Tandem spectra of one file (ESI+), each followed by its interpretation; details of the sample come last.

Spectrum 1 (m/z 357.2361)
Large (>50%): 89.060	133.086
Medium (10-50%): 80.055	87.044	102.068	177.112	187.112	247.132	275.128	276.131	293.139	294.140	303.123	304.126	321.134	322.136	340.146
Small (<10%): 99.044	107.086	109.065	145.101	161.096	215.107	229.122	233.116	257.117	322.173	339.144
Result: By mass alone: 145.101 C11H13+, 133.086 C6H13O3+, 109.065 C7H9O+, 107.086 C8H11+, 99.044 C5H7O2+, 89.060 C4H9O2+, 87.044 C4H7O2+. No confident formula. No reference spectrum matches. Retention 5.0 min.

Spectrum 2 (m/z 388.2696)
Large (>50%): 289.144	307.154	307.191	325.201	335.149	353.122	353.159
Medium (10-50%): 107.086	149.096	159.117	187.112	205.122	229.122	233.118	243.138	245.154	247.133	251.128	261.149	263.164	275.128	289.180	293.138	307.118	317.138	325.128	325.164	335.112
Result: Ion C20H38NO6+, likely [M+NH4]+ of C20H34O6; structure open. Some main peaks are unassigned, so the spectrum may be mixed. Retention 5.4 min.

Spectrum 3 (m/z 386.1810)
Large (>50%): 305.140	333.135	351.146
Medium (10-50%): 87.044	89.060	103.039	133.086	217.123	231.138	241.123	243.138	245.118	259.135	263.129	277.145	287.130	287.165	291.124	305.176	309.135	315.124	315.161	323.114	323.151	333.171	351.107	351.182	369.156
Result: Composition C18H28NO8+; not identified further. This scan alone may not settle the call. Retention 5.1 min.

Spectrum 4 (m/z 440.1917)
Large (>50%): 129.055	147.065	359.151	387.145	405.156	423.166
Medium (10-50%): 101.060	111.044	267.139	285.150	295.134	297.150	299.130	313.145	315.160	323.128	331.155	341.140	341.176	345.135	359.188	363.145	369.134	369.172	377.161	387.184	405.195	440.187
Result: Ion C21H30NO9+, likely [M+NH4]+ of C21H26O9; structure open. Retention 5.2 min.

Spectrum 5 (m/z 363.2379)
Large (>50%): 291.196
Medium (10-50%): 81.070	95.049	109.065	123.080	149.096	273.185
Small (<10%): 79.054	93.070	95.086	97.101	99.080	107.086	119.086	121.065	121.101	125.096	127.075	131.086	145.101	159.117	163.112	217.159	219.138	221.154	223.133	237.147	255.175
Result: Ion C18H35O7+, likely [M+H]+ of C18H34O7; structure open. Retention 5.1 min.
Peaks: 79.054: C6H7+ | 81.070: C6H9+ | 93.070: C7H9+ | 95.049: C6H7O+ | 95.086: C7H11+ | 97.101: C7H13+ | 99.080: C6H11O+ | 107.086: C8H11+ | 109.065: C7H9O+ | 119.086: C9H11+ | 121.065: C8H9O+ | 121.101: C9H13+ | 123.080: C8H11O+ | 125.096: C8H13O+ | 127.075: C7H11O2+ | 131.086: C10H11+ | 145.101: C11H13+ | 149.096: C10H13O+ | 159.117: C12H15+ | 163.112: C11H15O+ | 217.159: C15H21O+ | 273.185: C18H25O2+ (H10O5 lost) | 291.196: C18H27O3+ (H8O4 lost)

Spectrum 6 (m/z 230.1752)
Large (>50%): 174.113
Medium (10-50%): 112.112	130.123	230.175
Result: Likely Icaridin, CCC(C)OC(=O)N1CCCCC1CCO (C12H23NO3, [M+H]+). Retention 4.7 min.
Peaks: 112.112: C7H14N+ | 130.123: C7H16NO+ (*N1CCCCC1CCO) | 174.113: C8H16NO3+ (*OC(=O)N1CCCCC1CCO) | 230.175: precursor
Structure candidates for C12H23NO3 [M+H]+, most likely first: Icaridin, CCC(C)OC(=O)N1CCCCC1CCO, p=0.81 | something else, p=0.19

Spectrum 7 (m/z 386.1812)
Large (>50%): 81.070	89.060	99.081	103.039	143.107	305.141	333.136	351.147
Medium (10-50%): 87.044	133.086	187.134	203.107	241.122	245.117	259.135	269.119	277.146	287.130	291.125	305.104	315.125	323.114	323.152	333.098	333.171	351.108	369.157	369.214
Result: Composition C18H28NO8+; not identified further. This scan alone may not settle the call. Retention 4.7 min.

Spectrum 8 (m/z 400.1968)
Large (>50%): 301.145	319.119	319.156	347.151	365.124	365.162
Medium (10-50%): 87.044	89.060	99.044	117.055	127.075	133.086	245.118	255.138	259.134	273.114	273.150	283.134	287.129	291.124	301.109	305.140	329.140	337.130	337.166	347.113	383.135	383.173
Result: Ion C19H30NO8+, likely [M+NH4]+ of C19H26O8; structure open. Retention 5.0 min.

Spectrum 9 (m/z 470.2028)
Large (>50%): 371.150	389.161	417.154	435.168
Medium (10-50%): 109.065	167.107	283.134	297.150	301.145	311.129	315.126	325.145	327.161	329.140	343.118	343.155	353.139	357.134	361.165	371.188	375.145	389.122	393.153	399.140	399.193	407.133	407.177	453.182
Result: Ion C22H32NO10+, likely [M+NH4]+ of C22H28O10; structure open. Retention 4.9 min.

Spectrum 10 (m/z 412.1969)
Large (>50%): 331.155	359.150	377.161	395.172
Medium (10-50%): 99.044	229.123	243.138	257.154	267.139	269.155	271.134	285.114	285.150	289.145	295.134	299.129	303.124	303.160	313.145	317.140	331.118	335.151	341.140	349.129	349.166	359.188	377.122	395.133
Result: Ion C20H30NO8+, likely [M+NH4]+ of C20H26O8; structure open. Retention 5.4 min.

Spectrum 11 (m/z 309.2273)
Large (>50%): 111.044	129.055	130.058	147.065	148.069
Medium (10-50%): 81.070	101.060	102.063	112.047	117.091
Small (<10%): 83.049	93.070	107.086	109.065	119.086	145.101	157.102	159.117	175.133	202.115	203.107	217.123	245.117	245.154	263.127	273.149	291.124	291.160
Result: Best ion formula, uncertain: C15H33O6+. Retention 5.6 min.
Peaks: 81.070: C6H9+ | 83.049: C5H7O+ | 93.070: C7H9+ | 101.060: C5H9O2+ | 107.086: C8H11+ | 109.065: C7H9O+ | 111.044: C6H7O2+ | 117.091: C6H13O2+ | 119.086: C9H11+ | 129.055: C6H9O3+ | 145.101: C11H13+ | 147.065: C6H11O4+ | 157.102: C12H13+ | 159.117: C12H15+ | 175.133: C9H19O3+

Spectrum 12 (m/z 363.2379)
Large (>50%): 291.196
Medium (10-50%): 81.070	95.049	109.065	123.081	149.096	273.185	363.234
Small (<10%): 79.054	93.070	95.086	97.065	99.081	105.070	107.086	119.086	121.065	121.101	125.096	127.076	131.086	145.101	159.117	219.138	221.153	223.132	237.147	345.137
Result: Ion C18H35O7+, likely [M+H]+ of C18H34O7; structure open. Retention 4.8 min.
Peaks: 79.054: C6H7+ | 81.070: C6H9+ | 93.070: C7H9+ | 95.049: C6H7O+ | 95.086: C7H11+ | 97.065: C6H9O+ | 99.081: C6H11O+ | 105.070: C8H9+ | 107.086: C8H11+ | 109.065: C7H9O+ | 119.086: C9H11+ | 121.065: C8H9O+ | 121.101: C9H13+ | 123.081: C8H11O+ | 125.096: C8H13O+ | 127.076: C7H11O2+ | 131.086: C10H11+ | 145.101: C11H13+ | 149.096: C10H13O+ | 159.117: C12H15+ | 273.185: C18H25O2+ (H10O5 lost) | 291.196: C18H27O3+ (H8O4 lost) | 363.234: precursor

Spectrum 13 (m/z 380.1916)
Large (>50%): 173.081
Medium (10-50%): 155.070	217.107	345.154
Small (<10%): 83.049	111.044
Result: Likely O=C(O)CCCCC(=O)OCCOCCOC(=O)CCCCC(=O)O (C16H26O9, [M+NH4]+). Retention 5.7 min.
Peaks: 111.044: C6H7O2+ | 155.070: C8H11O3+ | 173.081: C8H13O4+ (*CCOC(=O)CCCCC(=O)O) | 217.107: C10H17O5+ (*CCOCCOC(=O)CCCCC(=O)O) | 345.154: C16H25O8+ (H2O + NH3 lost)
Structure candidates for C16H26O9 [M+NH4]+, most likely first: O=C(O)CCCCC(=O)OCCOCCOC(=O)CCCCC(=O)O, p=0.79 | something else, p=0.21

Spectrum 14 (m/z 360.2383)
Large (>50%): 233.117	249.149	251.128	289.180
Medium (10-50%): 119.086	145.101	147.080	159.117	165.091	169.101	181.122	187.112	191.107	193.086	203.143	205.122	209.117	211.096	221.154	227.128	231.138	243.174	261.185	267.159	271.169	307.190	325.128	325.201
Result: Ion C18H34NO6+, likely [M+NH4]+ of C18H30O6; structure open. Retention 5.2 min.
Peaks: 119.086: C9H11+ | 145.101: C11H13+ | 147.080: C10H11O+ | 159.117: C12H15+ | 165.091: C10H13O2+ | 169.101: C13H13+ | 181.122: C11H17O2+ | 187.112: C13H15O+ | 191.107: C12H15O2+ | 193.086: C11H13O3+ | 227.128: C12H19O4+ | 231.138: C15H19O2+ | 243.174: C17H23O+ | 249.149: C15H21O3+ | 261.185: C17H25O2+ (CH9NO4 lost) | 267.159: C15H23O4+ (C3H11NO2 lost) | 271.169: C18H23O2+ (H11NO4 lost) | 289.180: C18H25O3+ (H9NO3 lost) | 307.190: C18H27O4+ (2 H2O + NH3 lost) | 325.201: C18H29O5+ (H2O + NH3 lost)

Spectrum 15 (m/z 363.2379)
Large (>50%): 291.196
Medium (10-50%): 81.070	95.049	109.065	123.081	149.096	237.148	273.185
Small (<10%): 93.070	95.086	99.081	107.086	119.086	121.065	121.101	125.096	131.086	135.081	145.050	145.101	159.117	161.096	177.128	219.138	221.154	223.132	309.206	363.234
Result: Ion C18H35O7+, likely [M+H]+ of C18H34O7; structure open. Retention 5.4 min.
Peaks: 81.070: C6H9+ | 93.070: C7H9+ | 95.049: C6H7O+ | 95.086: C7H11+ | 99.081: C6H11O+ | 107.086: C8H11+ | 109.065: C7H9O+ | 119.086: C9H11+ | 121.065: C8H9O+ | 121.101: C9H13+ | 123.081: C8H11O+ | 125.096: C8H13O+ | 131.086: C10H11+ | 135.081: C9H11O+ | 145.050: C6H9O4+ | 145.101: C11H13+ | 149.096: C10H13O+ | 159.117: C12H15+ | 161.096: C11H13O+ | 177.128: C12H17O+ | 273.185: C18H25O2+ (H10O5 lost) | 291.196: C18H27O3+ (H8O4 lost) | 309.206: C18H29O4+ (3 H2O lost) | 363.234: precursor

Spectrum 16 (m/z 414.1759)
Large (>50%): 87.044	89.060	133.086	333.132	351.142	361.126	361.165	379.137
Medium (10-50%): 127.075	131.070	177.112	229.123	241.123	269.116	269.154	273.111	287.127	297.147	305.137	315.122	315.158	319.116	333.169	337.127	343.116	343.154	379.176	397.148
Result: Ion C19H28NO9+, likely [M+NH4]+ of C19H24O9; structure open. Retention 5.0 min.

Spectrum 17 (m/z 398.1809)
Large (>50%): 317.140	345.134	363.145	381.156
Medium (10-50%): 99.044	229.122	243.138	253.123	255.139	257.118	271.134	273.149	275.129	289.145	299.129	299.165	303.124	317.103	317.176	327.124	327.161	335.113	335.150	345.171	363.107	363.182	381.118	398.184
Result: Ion C19H28NO8+, likely [M+NH4]+ of C19H24O8; structure open. Retention 4.8 min.

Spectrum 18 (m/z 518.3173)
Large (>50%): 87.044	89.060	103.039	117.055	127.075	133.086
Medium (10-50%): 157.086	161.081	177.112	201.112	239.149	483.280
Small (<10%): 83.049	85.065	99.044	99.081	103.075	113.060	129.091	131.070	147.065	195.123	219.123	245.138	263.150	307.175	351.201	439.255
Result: Ion C22H48NO12+, likely [M+NH4]+ of C22H44O12; structure open. Retention 5.0 min.
Peaks: 83.049: C5H7O+ | 85.065: C5H9O+ | 87.044: C4H7O2+ | 89.060: C4H9O2+ | 99.044: C5H7O2+ | 99.081: C6H11O+ | 103.039: C4H7O3+ | 103.075: C5H11O2+ | 113.060: C6H9O2+ | 117.055: C5H9O3+ | 127.075: C7H11O2+ | 129.091: C7H13O2+ | 131.070: C6H11O3+ | 133.086: C6H13O3+ | 147.065: C6H11O4+ | 157.086: C8H13O3+ | 161.081: C7H13O4+ | 177.112: C8H17O4+ | 195.123: C8H19O5+ | 201.112: C10H17O4+ | 219.123: C10H19O5+ | 239.149: C10H23O6+ | 245.138: C12H21O5+ | 263.150: C12H23O6+ | 439.255: C20H39O10+ (C2H9NO2 lost) | 483.280: C22H43O11+ (H2O + NH3 lost)

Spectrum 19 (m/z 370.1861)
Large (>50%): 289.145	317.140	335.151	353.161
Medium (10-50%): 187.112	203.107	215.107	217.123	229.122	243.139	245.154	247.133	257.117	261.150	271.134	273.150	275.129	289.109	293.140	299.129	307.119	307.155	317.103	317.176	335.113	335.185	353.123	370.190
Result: Ion C18H28NO7+, likely [M+NH4]+ of C18H24O7; structure open. Retention 5.2 min.

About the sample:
Source given for the study: environmental samples
Acquired on: Q Exactive
Study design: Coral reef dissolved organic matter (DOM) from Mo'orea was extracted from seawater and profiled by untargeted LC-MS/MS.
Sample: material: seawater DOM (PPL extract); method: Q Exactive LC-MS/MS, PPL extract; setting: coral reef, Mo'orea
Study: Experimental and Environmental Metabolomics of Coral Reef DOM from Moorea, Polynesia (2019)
